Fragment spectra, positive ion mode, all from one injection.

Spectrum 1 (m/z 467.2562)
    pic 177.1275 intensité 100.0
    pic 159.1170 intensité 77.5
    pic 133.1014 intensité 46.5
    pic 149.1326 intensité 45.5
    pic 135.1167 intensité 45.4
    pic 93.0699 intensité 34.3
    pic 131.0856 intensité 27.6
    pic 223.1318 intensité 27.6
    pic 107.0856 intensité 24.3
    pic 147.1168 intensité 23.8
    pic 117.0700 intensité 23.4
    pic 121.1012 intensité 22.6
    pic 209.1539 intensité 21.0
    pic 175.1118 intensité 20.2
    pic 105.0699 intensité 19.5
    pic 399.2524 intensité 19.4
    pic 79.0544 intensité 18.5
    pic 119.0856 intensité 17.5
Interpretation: Low-mass fragments fit 159.1170 C12H15+, 149.1326 C11H17+, 147.1168 C11H15+, 135.1167 C10H15+, 133.1014 C10H13+, 131.0856 C10H11+, 121.1012 C9H13+, 119.0856 C9H11+, 117.0700 C9H9+, 107.0856 C8H11+, 105.0699 C8H9+, 93.0699 C7H9+, 79.0544 C6H7+. Tentative formulas, best first: C25H40O6P+ 0.47. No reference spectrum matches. Retention 647 s.

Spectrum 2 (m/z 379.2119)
    pic 347.2586 intensité 100.0
    pic 361.2015 intensité 39.1 C21H29O5+ (H2O lost)
    pic 329.1757 intensité 24.6 C20H25O4+ (CH6O2 lost)
    pic 177.1275 intensité 21.5 C12H17O+
    pic 107.0855 intensité 19.8 C8H11+
    pic 135.0805 intensité 17.3 C9H11O+
    pic 93.0700 intensité 17.2 C7H9+
    pic 209.1535 intensité 14.6 C13H21O2+ (C8H10O4 lost)
    pic 81.0702 intensité 13.7 C6H9+
    pic 155.0709 intensité 12.6 C8H11O3+
    pic 95.0856 intensité 12.1 C7H11+
    pic 133.1013 intensité 11.7 C10H13+
    pic 147.1172 intensité 11.4 C11H15+
    pic 121.1016 intensité 11.2 C9H13+
    pic 175.1116 intensité 11.0 C12H15O+
    pic 347.1875 intensité 10.2
    pic 217.1226 intensité 10.1 C14H17O2+ (C7H14O4 lost)
    pic 165.0918 intensité 10.0 C10H13O2+
Interpretation: Likely formula C21H30O6 ([M+H]+, ion C21H31O6+). Retention 647 s.

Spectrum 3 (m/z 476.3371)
    pic 431.2801 intensité 100.0 C26H39O5+ (C2H7N lost)
    pic 399.2527 intensité 54.5 C25H35O4+ (C3H11NO lost)
    pic 133.1013 intensité 49.6 C10H13+
    pic 147.1169 intensité 45.0 C11H15+
    pic 107.0857 intensité 31.7 C8H11+
    pic 357.2443 intensité 22.9
    pic 207.1375 intensité 22.2 C13H19O2+
    pic 121.1014 intensité 22.2 C9H13+
    pic 209.1540 intensité 19.1 C13H21O2+
    pic 357.2057 intensité 18.9
    pic 371.2586 intensité 18.2 C24H35O3+ (C4H11NO2 lost)
    pic 93.0698 intensité 17.2 C7H9+
    pic 175.1118 intensité 17.1 C12H15O+
    pic 135.1168 intensité 16.4 C10H15+
    pic 177.1273 intensité 15.5 C12H17O+
    pic 151.1113 intensité 14.7 C10H15O+
    pic 149.0965 intensité 14.2 C10H13O+
    pic 339.2334 intensité 13.8
Interpretation: Best ion formula, uncertain: C28H46NO5+. Retention 652 s.

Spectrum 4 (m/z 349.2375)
    pic 261.1853 intensité 100.0 C17H25O2+ (C4H8O2 lost)
    pic 317.2116 intensité 52.0 C20H29O3+ (CH4O lost)
    pic 163.0758 intensité 29.0 C10H11O2+ (C11H22O2 lost)
    pic 135.1170 intensité 21.4 C10H15+
    pic 231.1591 intensité 17.5 C12H23O4+ (C9H10 lost)
    pic 349.2399 intensité 12.6 precursor
    pic 153.1273 intensité 9.6 C10H17O+ (C11H16O3 lost)
    pic 175.1127 intensité 8.2 C12H15O+ (C9H18O3 lost)
    pic 107.0858 intensité 7.8 C8H11+
    pic 191.1058 intensité 7.4
    pic 289.2166 intensité 7.0 C19H29O2+ (C2H4O2 lost)
    pic 149.0964 intensité 6.2 C10H13O+
    pic 93.0699 intensité 5.9 C7H9+
    pic 97.0648 intensité 5.0 C6H9O+
    pic 203.1271 intensité 4.8 C10H19O4+ (C11H14 lost)
    pic 163.1120 intensité 4.6 C11H15O+ (C10H18O3 lost)
    pic 79.0546 intensité 4.4 C6H7+
    pic 137.0964 intensité 4.3 C9H13O+
Interpretation: Likely formula C21H32O4 ([M+H]+, ion C21H33O4+). Retention 654 s.

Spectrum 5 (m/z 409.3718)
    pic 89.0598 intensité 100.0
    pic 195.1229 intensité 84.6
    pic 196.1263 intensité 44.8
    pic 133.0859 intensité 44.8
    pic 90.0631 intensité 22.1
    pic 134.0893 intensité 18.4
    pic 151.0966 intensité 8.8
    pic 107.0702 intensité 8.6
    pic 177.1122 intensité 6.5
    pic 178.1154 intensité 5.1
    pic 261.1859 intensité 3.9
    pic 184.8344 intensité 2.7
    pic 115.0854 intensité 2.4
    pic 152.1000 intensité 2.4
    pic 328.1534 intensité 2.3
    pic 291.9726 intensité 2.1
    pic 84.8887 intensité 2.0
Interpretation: Low-mass fragments fit 151.0966 C6H15O4+, 133.0859 C6H13O3+, 107.0702 C4H11O3+, 89.0598 C4H9O2+. Commonly read as 133.0859 (polyethylene glycol unit), 89.0598 (polyethylene glycol unit), though other structures fit. No confident formula. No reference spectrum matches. Retention 668 s.

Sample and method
Source given for the study: Ocean Environmental Samples
Instrument: Q Exactive
Study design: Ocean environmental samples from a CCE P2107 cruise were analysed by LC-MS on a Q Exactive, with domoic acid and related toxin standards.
Method: Q Exactive
Setting: ocean, CCE P2107 cruise
Dataset: 220420 CCEP2107JA EnvMetabOrbi
Keywords: Ocean
